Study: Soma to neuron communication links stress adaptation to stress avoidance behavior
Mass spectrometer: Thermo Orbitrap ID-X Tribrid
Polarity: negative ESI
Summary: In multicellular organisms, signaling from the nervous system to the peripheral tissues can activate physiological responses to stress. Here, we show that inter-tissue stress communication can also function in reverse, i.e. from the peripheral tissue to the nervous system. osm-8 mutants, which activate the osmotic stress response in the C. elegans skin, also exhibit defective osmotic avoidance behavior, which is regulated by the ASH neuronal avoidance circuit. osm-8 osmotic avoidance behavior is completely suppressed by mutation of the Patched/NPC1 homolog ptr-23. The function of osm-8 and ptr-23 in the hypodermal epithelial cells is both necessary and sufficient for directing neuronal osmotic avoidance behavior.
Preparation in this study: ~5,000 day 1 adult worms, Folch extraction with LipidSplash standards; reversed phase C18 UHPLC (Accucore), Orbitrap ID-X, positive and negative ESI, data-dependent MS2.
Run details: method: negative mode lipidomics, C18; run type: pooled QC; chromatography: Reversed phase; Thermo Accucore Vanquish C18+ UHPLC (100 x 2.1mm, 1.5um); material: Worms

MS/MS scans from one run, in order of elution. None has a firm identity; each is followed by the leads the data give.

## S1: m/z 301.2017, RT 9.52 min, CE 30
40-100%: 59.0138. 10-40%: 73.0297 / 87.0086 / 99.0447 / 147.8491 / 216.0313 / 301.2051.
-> Best ion formula, uncertain: C16H29O5-. Confidence 0.82. The spectrum may be mixed.
Annotated peaks: 59.0138: C2H3O2- | 73.0297: C3H5O2- | 87.0086: C3H3O3- | 99.0447: C5H7O2- | 301.2051: C16H29O5- (precursor)

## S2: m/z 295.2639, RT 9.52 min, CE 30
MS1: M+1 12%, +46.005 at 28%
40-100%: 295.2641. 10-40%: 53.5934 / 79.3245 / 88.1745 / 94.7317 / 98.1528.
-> The ion is C19H35O2-. This scan alone may not settle the call.

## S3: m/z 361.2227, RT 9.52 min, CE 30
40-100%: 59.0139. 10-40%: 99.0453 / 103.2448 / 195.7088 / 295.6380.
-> The ion is C18H33O7-. Confidence 0.97. The spectrum may be mixed.
Annotated peaks: 59.0139: C2H3O2- | 99.0453: C5H7O2-

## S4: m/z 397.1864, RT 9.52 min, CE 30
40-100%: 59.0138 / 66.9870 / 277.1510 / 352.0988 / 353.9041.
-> Best ion formula, uncertain: C20H29O8-. This ion alone may not settle the call. Much of the strong signal is not assigned to this ion. The spectrum may be mixed.

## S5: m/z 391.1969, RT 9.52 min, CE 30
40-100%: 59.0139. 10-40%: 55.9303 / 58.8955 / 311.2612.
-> Best ion formula, uncertain: C18H31O9-. Confidence 0.61. The spectrum may be mixed.
Annotated peaks: 59.0139: C2H3O2-

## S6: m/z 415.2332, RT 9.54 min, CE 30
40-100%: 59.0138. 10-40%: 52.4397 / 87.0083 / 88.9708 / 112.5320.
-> The ion is C21H35O8-. Confidence 0.93. The spectrum may be mixed.
Annotated peaks: 59.0138: C2H3O2- | 87.0083: C3H3O3-

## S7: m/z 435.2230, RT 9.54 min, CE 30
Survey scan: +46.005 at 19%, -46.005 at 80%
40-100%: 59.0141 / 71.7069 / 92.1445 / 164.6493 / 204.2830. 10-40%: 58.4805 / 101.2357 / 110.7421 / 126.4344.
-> The ion is C20H35O10-. This scan alone may not settle the call. Much of the strong signal is not assigned to this ion.

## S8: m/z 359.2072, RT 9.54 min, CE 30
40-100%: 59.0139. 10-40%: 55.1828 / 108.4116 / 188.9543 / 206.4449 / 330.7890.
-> Best ion formula, uncertain: C18H31O7-. Confidence 0.85. The spectrum may be mixed.
Annotated peaks: 59.0139: C2H3O2-

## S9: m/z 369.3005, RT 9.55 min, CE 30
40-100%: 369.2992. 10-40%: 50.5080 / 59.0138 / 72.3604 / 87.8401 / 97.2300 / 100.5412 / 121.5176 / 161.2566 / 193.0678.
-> The ion is C22H41O4-. This scan alone may not settle the call. Much of the strong signal is not assigned to this ion. The spectrum may be mixed.

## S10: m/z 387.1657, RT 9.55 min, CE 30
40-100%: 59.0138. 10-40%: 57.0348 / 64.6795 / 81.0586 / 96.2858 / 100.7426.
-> Best ion formula, uncertain: C18H27O9-. Confidence 0.77. The spectrum may be mixed.
Annotated peaks: 57.0348: C3H5O- | 59.0138: C2H3O2-

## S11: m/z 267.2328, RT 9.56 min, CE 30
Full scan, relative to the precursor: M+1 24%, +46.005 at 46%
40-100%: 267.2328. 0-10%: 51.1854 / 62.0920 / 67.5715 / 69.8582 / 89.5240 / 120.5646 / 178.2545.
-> The ion is C17H31O2-. This scan alone may not settle the call.

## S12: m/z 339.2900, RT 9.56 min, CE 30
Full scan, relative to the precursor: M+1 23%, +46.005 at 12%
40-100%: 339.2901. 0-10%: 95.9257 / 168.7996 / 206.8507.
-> Best ion formula, uncertain: C21H39O3-.

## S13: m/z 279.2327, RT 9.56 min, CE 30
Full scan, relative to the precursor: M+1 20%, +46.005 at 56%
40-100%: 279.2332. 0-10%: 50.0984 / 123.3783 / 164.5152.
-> Best ion formula, uncertain: C18H31O2-. This scan alone may not settle the call.

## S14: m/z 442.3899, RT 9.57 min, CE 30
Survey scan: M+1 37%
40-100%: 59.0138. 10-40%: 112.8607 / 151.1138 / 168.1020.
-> Best ion formula, uncertain: C26H52NO4-. Confidence 0.71.
Annotated peaks: 59.0138: C2H3O2- | 151.1138: C10H15O- | 168.1020: C9H14NO2-

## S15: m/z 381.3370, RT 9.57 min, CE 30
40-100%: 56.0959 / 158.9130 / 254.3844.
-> The ion is C24H45O3-. May be an in-source fragment. The spectrum may be mixed.

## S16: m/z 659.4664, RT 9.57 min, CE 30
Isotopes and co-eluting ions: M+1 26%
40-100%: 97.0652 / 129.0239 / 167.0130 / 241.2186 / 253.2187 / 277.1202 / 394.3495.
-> Best ion formula, uncertain: C36H68O8P-. This scan alone may not settle the call.

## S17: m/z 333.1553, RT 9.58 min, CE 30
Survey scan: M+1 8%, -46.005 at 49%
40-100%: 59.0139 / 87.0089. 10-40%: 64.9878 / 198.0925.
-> Best ion formula, uncertain: C15H25O8-. Confidence 0.83.
Annotated peaks: 59.0139: C2H3O2- | 64.9878: HO4- | 87.0089: C3H3O3-

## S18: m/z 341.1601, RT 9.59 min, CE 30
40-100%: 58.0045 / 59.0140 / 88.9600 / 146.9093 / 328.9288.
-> Best ion formula, uncertain: C17H25O7-. The spectrum may be mixed.

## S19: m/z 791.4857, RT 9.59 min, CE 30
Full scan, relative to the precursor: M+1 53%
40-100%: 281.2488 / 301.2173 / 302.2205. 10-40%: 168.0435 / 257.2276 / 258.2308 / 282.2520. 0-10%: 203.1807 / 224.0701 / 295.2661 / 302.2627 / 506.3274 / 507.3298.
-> Best ion formula, uncertain: C44H72O10P-.
Annotated peaks: 168.0435: C8H8O4-• | 257.2276: C19H29- | 281.2488: C18H33O2- | 301.2173: C20H29O2-

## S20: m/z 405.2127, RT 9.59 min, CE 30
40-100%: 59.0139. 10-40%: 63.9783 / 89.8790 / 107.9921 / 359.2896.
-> Best ion formula, uncertain: C19H33O9-. This scan alone may not settle the call. Much of the strong signal is not assigned to this ion. The spectrum may be mixed.

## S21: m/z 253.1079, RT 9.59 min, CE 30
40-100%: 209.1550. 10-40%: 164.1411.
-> The ion is C13H17O5-. This ion alone may not settle the call. The spectrum may be mixed.

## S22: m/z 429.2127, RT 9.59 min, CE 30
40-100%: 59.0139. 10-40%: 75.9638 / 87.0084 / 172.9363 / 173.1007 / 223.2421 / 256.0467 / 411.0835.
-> Best ion formula, uncertain: C21H33O9-. This scan alone may not settle the call. The spectrum may be mixed.

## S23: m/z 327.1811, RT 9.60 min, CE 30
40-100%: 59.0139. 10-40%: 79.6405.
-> Best ion formula, uncertain: C17H27O6-. This scan alone may not settle the call. Confidence 0.88. The spectrum may be mixed.
Annotated peaks: 59.0139: C2H3O2-

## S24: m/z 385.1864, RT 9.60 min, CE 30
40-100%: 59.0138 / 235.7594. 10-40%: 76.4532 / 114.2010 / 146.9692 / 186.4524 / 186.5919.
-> Best ion formula, uncertain: C19H29O8-. This scan alone may not settle the call. Much of the strong signal is not assigned to this ion. The spectrum may be mixed.

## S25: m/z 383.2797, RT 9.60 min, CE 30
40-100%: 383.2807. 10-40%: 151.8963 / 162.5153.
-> Best ion formula, uncertain: C22H39O5-. This scan alone may not settle the call. The spectrum may be mixed.

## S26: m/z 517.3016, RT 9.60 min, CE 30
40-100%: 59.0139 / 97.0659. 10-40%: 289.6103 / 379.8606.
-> Best ion formula, uncertain: C26H45O10-. This ion alone may not settle the call. Confidence 0.72. The spectrum may be mixed.
Annotated peaks: 59.0139: C2H3O2- | 97.0659: C6H9O-

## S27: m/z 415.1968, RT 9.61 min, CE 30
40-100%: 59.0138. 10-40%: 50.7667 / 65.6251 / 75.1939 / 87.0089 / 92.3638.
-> The ion is C20H31O9-. Confidence 0.96. The spectrum may be mixed.
Annotated peaks: 59.0138: C2H3O2- | 87.0089: C3H3O3-

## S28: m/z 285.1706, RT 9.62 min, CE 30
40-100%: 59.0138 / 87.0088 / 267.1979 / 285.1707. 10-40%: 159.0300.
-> Best ion formula, uncertain: C15H25O5-. Confidence 0.62. The spectrum may be mixed.
Annotated peaks: 59.0138: C2H3O2- | 87.0088: C3H3O3- (loss of C12H22O2) | 159.0300: C6H7O5- (loss of C9H18) | 285.1707: C15H25O5- (precursor)

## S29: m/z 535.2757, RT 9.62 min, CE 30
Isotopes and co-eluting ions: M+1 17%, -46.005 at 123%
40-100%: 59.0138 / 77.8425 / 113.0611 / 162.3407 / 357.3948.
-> Best ion formula, uncertain: C25H43O12-. This ion alone may not settle the call. Much of the strong signal is not assigned to this ion.
